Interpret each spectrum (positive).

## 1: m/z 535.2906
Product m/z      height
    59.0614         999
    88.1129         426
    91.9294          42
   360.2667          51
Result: Fragments with one fitting formula: 88.1129 C5H14N+, 59.0614 C2H7N2+. Formula: undetermined. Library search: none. tR 1.9 min.

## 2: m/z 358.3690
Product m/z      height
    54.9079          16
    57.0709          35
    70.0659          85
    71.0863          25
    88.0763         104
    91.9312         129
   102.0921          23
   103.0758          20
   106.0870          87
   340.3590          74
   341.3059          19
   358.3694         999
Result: Composition C22H48NO2+; not identified further. tR 4.9 min.
Peak assignments: 57.0709 = C4H9+; 71.0863 = C5H11+; 103.0758 = C5H11O2+; 340.3590 = C22H46NO+ (H2O lost); 358.3694 = C22H48NO2+ precursor

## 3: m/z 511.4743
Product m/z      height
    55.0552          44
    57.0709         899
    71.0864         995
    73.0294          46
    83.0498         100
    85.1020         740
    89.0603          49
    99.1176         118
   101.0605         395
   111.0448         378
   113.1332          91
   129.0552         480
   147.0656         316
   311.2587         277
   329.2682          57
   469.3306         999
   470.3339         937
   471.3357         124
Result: Composition C32H63O4+; not identified further. Likely class: Fatty Acyls. tR 9.1 min.
Peak assignments: 55.0552 = C4H7+; 57.0709 = C4H9+; 71.0864 = C5H11+; 73.0294 = C3H5O2+; 83.0498 = C5H7O+; 85.1020 = C6H13+; 99.1176 = C7H15+; 101.0605 = C5H9O2+; 111.0448 = C6H7O2+; 113.1332 = C8H17+; 129.0552 = C6H9O3+; 147.0656 = C6H11O4+; 311.2587 = C19H35O3+

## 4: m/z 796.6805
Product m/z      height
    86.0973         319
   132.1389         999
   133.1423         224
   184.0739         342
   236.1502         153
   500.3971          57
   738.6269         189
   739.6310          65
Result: Fragments with one fitting formula: 132.1389 C7H18NO+, 86.0973 C5H12N+. Formula: undetermined. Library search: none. tR 13.1 min.

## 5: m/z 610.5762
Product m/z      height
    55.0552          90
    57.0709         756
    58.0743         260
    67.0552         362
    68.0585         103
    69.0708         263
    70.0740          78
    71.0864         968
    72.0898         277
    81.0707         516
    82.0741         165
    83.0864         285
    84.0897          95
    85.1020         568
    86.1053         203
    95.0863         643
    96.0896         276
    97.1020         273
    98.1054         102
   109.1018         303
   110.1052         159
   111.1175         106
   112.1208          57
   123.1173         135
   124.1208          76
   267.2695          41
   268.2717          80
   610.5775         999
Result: Fragments with one fitting formula: 123.1173 C9H15+, 111.1175 C8H15+, 109.1018 C8H13+, 97.1020 C7H13+, 95.0863 C7H11+, 85.1020 C6H13+, 83.0864 C6H11+, 81.0707 C6H9+, 71.0864 C5H11+, 69.0708 C5H9+, 67.0552 C5H7+, 57.0709 C4H9+, 55.0552 C4H7+. Tentative formulas, best first: C38H76NO4+ (score 0.37, explains 69%). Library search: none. tR 14.9 min.

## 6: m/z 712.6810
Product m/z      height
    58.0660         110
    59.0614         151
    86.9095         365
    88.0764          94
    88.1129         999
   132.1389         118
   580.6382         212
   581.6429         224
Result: Tentative composition C44H90NO5+. This scan alone may not settle the call. tR 14.9 min.

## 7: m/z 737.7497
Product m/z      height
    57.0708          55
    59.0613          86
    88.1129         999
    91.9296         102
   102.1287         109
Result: Fragments with one fitting formula: 102.1287 C6H16N+, 88.1129 C5H14N+, 59.0613 C2H7N2+, 57.0708 C4H9+. Tentative formulas, best first: C47H97N2O3+ (score 0.47, explains 68%). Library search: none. tR 15.0 min.

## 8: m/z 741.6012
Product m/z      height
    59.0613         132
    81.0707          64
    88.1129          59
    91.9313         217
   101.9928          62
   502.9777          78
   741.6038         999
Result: Composition C45H82NaO6+; not identified further. This scan alone may not settle the call. tR 15.1 min.

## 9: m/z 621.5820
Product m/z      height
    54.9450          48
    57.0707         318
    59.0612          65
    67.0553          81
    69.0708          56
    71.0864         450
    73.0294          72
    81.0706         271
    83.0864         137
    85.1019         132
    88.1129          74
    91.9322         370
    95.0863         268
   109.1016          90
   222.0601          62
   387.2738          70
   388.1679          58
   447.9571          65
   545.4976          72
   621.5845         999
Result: Tentative composition C40H77O4+. tR 15.1 min.
Peak assignments: 57.0707 = C4H9+; 67.0553 = C5H7+; 69.0708 = C5H9+; 71.0864 = C5H11+; 73.0294 = C3H5O2+; 81.0706 = C6H9+; 83.0864 = C6H11+; 85.1019 = C6H13+; 95.0863 = C7H11+; 109.1016 = C8H13+; 621.5845 = C40H77O4+ precursor

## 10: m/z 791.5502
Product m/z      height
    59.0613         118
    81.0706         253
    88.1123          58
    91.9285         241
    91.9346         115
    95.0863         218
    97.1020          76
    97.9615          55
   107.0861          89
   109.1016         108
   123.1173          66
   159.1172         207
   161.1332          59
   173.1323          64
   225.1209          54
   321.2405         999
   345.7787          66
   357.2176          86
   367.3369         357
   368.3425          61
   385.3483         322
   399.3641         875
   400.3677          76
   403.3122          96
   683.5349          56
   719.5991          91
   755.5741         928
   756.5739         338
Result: Neutral losses: HCl to 755.5741. Fragments with one fitting formula: 161.1332 C12H17+, 159.1172 C12H15+, 123.1173 C9H15+, 109.1016 C8H13+, 107.0861 C8H11+, 97.1020 C7H13+, 95.0863 C7H11+, 88.1123 C5H14N+, 81.0706 C6H9+, 59.0613 C2H7N2+. Formula: undetermined. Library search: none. tR 15.3 min.

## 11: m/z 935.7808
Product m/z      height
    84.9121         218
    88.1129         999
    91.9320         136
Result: Tentative composition C59H103N2O6+. Another ion of the same compound would help confirm this. tR 15.6 min.
Peak assignments: 88.1129 = C5H14N+

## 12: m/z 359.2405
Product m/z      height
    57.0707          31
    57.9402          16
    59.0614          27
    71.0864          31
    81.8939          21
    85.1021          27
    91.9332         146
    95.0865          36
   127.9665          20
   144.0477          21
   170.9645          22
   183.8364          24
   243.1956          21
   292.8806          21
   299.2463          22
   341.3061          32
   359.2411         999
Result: Composition C17H36NaO6+; not identified further. Another ion of the same compound would help confirm this. tR 17.2 min.

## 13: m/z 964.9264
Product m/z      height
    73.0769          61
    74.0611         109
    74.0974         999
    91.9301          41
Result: Fragments with one fitting formula: 74.0974 C4H12N+, 74.0611 C3H8NO+, 73.0769 C3H9N2+. Formula: undetermined. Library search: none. tR 17.6 min.

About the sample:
Source: Homo sapiens
Instrument: Q-Exactive
Preparation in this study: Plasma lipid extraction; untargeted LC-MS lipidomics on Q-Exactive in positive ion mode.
Sample: material: plasma; method: positive mode LC-MS, Q-Exactive; clinical group: early-stage lung cancer
Dataset: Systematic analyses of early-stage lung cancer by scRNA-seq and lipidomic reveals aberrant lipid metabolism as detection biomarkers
